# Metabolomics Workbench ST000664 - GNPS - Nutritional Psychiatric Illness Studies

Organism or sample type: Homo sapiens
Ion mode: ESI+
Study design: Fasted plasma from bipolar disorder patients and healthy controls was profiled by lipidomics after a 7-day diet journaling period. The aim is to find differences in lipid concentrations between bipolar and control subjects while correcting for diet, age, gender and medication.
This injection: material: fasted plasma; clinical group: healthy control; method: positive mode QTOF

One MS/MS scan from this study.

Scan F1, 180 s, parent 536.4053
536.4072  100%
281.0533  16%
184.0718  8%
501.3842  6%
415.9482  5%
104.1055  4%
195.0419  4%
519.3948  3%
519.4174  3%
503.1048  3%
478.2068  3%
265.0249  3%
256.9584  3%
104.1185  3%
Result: Tentative composition C28H59NO6P+.
